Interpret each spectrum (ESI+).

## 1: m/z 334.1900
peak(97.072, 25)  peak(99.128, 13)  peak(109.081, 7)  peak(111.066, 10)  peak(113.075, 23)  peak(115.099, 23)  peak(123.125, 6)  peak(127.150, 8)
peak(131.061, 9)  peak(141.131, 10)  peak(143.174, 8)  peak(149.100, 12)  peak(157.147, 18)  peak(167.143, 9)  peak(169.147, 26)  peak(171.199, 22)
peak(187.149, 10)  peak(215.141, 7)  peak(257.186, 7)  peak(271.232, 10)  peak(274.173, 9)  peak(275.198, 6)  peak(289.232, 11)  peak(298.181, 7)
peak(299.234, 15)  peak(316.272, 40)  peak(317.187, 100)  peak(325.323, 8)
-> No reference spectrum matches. No formula scored well. Low-mass fragments fit 167.143 C11H19O+, 131.061 C8H7N2+, 111.066 C4H7N4+. Eluted at 2.9 min.

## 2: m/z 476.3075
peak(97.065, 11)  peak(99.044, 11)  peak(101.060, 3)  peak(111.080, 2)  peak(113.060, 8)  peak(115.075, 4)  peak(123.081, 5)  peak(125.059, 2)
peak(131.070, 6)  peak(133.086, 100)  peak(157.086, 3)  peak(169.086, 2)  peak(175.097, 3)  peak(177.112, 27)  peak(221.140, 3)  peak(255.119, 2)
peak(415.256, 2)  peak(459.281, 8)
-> [M+NH4]+ of C20H42O11, probably decaethylene glycol, OCCOCCOCCOCCOCCOCCOCCOCCOCCOCCO. Eluted at 2.9 min.
Peaks:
  459.281 C20H43O11+
  177.112 C8H17O4+ from *CCOCCOCCOCCO
  133.086 C6H13O3+ from *CCOCCOCCO
  131.070 C6H11O3+
  123.081 C8H11O+
  115.075 C6H11O2+
  113.060 C6H9O2+
  99.044 C5H7O2+
  97.065 C6H9O+
Candidates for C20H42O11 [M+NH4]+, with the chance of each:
  82% decaethylene glycol, OCCOCCOCCOCCOCCOCCOCCOCCOCCOCCO
  18% other

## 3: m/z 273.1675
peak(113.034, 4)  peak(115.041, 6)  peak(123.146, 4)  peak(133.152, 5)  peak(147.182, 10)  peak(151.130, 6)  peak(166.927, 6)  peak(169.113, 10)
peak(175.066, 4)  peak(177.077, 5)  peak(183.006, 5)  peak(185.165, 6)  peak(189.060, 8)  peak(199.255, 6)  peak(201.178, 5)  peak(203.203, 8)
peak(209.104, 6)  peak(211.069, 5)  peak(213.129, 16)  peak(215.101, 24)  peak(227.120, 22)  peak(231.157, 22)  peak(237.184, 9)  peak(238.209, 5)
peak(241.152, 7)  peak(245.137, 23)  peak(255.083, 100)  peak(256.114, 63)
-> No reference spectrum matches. No formula scored well. Precursor loses C2H4 to 245.137, C2H2O to 231.157. Eluted at 2.9 min.

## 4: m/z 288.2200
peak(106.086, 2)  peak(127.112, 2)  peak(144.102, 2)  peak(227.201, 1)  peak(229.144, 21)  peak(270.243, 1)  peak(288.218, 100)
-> Ion formula probably C15H30NO4+. Eluted at 2.9 min.
Peaks:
  288.218 precursor
  229.144 C12H21O4+
  144.102 C7H14NO2+
  127.112 C8H15O+
  106.086 C4H12NO2+

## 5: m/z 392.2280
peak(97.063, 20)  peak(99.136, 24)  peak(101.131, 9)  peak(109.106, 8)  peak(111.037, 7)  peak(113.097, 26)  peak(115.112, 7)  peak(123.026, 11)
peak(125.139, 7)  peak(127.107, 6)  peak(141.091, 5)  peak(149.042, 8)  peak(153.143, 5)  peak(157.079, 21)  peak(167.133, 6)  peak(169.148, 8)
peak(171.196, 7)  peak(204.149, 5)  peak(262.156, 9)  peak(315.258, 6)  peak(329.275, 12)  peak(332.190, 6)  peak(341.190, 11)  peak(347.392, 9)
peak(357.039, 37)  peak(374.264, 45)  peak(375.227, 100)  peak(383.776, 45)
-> Ion formula probably C19H30N5O4+. This scan alone may not settle the call. Eluted at 3.0 min.

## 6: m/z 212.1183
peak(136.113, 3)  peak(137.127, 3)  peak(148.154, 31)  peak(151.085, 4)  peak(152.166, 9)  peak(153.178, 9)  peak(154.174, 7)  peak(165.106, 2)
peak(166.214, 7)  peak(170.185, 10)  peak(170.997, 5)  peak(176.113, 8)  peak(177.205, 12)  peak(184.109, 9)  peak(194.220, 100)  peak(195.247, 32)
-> Ion formula probably C13H14N3+. This scan alone may not settle the call. Some main peaks are unassigned, so the spectrum may be mixed. Eluted at 3.0 min.

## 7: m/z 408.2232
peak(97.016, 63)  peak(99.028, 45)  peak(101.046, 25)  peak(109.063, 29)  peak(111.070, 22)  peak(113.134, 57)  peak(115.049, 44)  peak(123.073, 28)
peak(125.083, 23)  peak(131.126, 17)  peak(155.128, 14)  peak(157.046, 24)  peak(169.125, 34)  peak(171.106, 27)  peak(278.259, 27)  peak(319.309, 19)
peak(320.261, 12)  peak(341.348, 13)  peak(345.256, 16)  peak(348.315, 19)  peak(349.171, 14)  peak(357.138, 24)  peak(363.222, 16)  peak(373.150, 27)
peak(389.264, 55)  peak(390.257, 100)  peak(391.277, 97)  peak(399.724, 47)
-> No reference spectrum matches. No formula scored well. Eluted at 3.0 min.

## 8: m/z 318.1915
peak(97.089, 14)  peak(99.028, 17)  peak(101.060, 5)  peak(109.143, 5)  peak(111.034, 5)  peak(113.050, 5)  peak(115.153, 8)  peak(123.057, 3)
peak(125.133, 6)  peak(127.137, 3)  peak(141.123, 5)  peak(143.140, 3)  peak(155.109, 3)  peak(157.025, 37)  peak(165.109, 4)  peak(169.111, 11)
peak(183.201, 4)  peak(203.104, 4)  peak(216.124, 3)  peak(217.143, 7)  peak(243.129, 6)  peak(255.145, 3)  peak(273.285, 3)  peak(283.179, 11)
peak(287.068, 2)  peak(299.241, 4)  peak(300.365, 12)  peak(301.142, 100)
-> The ion is C15H28NO6+. This scan alone may not settle the call. Some main peaks are unassigned, so the spectrum may be mixed. Eluted at 3.1 min.

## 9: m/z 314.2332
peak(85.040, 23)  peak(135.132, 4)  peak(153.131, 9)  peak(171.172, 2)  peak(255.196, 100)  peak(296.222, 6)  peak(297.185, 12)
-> The ion is C17H32NO4+. This scan alone may not settle the call. Eluted at 3.2 min.
Peaks:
  296.222 C17H30NO3+
  255.196 C15H27O3+

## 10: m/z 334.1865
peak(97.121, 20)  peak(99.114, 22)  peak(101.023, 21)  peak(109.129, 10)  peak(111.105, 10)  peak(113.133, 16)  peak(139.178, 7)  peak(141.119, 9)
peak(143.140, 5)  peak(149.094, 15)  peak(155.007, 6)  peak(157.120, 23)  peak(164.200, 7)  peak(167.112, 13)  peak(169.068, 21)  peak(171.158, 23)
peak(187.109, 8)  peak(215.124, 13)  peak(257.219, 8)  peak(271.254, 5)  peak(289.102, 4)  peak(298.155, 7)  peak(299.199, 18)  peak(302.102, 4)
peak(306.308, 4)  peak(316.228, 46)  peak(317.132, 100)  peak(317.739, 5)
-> The ion is C15H28NO7+. This scan alone may not settle the call. Some main peaks are unassigned, so the spectrum may be mixed. Eluted at 3.2 min.

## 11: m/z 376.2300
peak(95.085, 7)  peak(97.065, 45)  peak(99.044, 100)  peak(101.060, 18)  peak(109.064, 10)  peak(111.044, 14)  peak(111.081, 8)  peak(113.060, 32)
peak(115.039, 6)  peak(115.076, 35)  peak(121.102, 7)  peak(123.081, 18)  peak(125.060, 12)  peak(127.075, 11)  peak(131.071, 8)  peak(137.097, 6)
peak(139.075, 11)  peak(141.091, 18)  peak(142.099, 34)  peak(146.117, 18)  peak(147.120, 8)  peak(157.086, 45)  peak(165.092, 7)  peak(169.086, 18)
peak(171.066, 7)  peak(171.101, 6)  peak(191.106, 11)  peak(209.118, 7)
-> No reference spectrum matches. Ranked ion formulas (unconfirmed): C16H35NNaO7+, score 0.79. Top candidate: [M+Na]+ of C16H35NO7. Assuming C16H35NNaO7+: assigned ions: 171.066 C8H11O4+, 169.086 C9H13O3+, 165.092 C10H13O2+, 157.086 C8H13O3+, 146.117 C7H16NO2+, 141.091 C8H13O2+, 139.075 C8H11O2+, 137.097 C9H13O+, 131.071 C6H11O3+, 127.075 C7H11O2+, 125.060 C7H9O2+, 123.081 C8H11O+, 121.102 C9H13+, 115.076 C6H11O2+, 115.039 C5H7O3+, 113.060 C6H9O2+, 111.081 C7H11O+, 111.044 C6H7O2+, 109.064 C7H9O+, 101.060 C5H9O2+, 99.044 C5H7O2+, 97.065 C6H9O+, 95.085 C7H11+. Eluted at 3.2 min.

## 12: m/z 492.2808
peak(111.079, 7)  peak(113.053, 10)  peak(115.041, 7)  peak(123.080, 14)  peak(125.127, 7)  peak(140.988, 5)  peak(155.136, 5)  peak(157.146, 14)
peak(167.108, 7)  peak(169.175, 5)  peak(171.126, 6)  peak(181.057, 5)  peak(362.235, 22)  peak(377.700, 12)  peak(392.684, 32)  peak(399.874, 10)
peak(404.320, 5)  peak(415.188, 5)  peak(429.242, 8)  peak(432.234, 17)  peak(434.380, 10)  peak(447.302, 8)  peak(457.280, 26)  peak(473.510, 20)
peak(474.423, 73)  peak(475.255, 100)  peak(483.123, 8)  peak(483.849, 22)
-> The ion is C23H42NO10+. This scan alone may not settle the call. Eluted at 3.3 min.

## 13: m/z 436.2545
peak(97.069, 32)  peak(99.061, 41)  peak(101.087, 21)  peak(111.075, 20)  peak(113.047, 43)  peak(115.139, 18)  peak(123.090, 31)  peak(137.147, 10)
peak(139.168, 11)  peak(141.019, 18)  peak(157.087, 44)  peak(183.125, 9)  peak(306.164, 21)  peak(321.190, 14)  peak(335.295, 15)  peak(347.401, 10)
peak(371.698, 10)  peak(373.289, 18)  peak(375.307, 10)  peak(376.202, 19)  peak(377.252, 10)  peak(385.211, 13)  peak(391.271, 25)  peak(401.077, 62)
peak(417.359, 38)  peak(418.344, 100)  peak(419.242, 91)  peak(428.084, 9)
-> Ion formula probably C20H38NO9+. This scan alone may not settle the call. Eluted at 3.4 min.

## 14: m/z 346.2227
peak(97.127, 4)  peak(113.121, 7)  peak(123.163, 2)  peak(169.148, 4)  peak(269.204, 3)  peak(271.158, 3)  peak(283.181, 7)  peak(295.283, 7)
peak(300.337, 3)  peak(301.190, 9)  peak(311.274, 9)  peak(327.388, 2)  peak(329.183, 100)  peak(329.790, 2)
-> The ion is C17H32NO6+. This scan alone may not settle the call. Eluted at 3.4 min.

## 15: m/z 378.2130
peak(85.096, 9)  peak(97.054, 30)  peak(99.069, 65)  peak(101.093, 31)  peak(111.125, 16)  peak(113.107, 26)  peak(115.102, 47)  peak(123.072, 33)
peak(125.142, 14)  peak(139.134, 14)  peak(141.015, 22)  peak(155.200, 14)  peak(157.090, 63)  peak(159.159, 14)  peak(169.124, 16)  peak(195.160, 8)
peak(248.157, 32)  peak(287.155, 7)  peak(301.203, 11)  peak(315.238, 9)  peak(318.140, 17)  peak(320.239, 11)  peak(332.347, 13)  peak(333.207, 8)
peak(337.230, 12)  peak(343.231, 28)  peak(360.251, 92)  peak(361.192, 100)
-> Ion formula probably C17H32NO8+. This scan alone may not settle the call. Some main peaks are unassigned, so the spectrum may be mixed. Eluted at 3.4 min.

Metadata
Mass spectrometer: LTQ Velos ETD
Method: LC-MS/MS lipidomics, positive mode
Run type: pooled QC
Data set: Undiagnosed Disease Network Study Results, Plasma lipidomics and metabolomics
